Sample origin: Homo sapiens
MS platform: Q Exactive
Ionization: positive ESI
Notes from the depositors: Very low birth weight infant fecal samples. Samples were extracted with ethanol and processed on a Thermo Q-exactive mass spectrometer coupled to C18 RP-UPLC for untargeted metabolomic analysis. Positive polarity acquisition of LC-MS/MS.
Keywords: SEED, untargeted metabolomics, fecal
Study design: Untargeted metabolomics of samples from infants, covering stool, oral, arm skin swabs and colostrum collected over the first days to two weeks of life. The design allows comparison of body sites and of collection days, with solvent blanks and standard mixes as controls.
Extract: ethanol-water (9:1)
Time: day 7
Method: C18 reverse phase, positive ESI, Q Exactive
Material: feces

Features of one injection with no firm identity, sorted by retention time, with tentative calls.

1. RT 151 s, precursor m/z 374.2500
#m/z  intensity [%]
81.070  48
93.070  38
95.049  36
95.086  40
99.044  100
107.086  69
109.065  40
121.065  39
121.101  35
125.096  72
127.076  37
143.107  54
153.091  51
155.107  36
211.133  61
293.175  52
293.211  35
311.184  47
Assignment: Small ions: 125.096 C8H13O+, 107.086 C8H11+, 99.044 C5H7O2+.

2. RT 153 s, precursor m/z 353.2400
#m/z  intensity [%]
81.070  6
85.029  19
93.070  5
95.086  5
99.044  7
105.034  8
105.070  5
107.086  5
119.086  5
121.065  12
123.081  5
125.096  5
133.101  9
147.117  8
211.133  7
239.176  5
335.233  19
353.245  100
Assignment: Small ions: 133.101 C10H13+, 121.065 C8H9O+, 85.029 C4H5O2+.

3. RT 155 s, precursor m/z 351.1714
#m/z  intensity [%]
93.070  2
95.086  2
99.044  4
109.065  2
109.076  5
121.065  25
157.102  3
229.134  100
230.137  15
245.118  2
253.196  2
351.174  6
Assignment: Small ions: 121.065 C8H9O+. Candidate ion formulas, none certain: C21H23N2O3+, score 0.19.

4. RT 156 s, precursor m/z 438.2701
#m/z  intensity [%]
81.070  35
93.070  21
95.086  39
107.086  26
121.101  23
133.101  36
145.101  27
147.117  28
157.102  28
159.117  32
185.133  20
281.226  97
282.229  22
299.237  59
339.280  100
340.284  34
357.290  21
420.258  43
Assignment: Ion C24H40NO4S+, likely [M+H]+ of C24H39NO4S; structure open.

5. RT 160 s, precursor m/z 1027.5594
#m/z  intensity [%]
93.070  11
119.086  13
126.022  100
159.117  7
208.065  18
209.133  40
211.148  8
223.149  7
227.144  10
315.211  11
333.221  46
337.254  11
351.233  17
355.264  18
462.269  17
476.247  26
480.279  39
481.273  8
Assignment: Tentative composition C52H87N2O14S2+.

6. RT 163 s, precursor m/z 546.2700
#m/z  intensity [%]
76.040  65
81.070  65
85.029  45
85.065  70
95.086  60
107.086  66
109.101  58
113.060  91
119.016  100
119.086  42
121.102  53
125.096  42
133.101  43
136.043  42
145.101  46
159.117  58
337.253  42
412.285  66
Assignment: Small ions: 113.060 C6H9O2+, 107.086 C8H11+, 85.065 C5H9O+.

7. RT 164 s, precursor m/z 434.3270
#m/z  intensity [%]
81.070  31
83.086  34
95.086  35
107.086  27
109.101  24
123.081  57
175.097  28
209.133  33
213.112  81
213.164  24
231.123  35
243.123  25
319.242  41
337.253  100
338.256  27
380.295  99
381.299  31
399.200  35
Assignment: Precursor loses 3 H2O to 380.295. Tentatively CC(CCC(=O)OCCN)C1CCC2C3C(O)CC4CC(O)CCC4(C)C3CC(O)C12C (C26H45NO5, [M+H-H2O]+). Likely class: Steroids and steroid derivatives. This scan alone may not settle the call.
Ranked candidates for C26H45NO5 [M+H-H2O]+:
CC(CCC(=O)OCCN)C1CCC2C3C(O)CC4CC(O)CCC4(C)C3CC(O)C12C 64%
other 36%

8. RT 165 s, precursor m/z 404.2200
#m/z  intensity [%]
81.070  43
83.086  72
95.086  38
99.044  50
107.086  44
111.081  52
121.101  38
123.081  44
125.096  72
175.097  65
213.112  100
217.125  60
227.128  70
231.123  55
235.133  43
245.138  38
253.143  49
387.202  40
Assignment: Small ions: 125.096 C8H13O+, 111.081 C7H11O+, 83.086 C6H11+. Candidate ion formulas, none certain: C19H35NO6P+, score 0.13.

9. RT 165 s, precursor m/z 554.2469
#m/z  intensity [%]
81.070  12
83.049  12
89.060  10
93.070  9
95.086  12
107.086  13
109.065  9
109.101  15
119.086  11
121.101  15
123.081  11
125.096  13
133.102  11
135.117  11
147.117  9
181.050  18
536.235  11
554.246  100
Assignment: Precursor loses H2O to 536.235. Tentative composition C23H40NO14+. This scan alone may not settle the call.

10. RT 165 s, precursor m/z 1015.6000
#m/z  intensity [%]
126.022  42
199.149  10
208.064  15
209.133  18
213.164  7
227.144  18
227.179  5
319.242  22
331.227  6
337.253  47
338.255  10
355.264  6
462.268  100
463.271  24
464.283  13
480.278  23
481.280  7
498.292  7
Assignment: Unknown.

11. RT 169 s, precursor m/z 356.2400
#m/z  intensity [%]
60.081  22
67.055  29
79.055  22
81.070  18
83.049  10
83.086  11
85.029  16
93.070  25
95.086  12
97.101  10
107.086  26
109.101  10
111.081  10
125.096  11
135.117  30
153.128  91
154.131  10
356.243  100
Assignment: Small ions: 153.128 C10H17O+, 135.117 C10H15+, 67.055 C5H7+.

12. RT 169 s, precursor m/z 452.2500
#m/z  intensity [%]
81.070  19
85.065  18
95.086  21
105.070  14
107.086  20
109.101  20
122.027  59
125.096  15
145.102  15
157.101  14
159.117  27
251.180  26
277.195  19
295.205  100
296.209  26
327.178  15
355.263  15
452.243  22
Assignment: Small ions: 159.117 C12H15+, 109.101 C8H13+, 95.086 C7H11+.

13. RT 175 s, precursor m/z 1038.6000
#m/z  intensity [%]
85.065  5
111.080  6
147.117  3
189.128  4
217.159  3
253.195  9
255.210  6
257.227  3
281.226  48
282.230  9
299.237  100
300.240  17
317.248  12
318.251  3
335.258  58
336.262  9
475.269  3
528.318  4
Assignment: Ion C54H88NO18+, likely [2M+NH4]+ of C27H42O9; structure open. Another ion of the same compound would help confirm this.

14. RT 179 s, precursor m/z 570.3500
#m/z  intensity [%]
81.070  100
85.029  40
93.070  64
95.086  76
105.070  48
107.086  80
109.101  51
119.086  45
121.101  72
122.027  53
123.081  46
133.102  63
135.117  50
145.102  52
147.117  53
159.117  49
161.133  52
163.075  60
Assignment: Small ions: 107.086 C8H11+, 95.086 C7H11+, 81.070 C6H9+. Candidate ion formulas, none certain: C26H52NO12+, score 0.65. If right, neutral C26H48O12, [M+NH4]+.

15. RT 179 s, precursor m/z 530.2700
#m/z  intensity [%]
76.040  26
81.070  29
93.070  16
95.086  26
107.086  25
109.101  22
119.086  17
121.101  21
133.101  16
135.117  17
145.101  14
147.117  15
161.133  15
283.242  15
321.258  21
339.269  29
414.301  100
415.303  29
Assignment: Small ions: 95.086 C7H11+, 81.070 C6H9+, 76.040 C2H6NO2+.
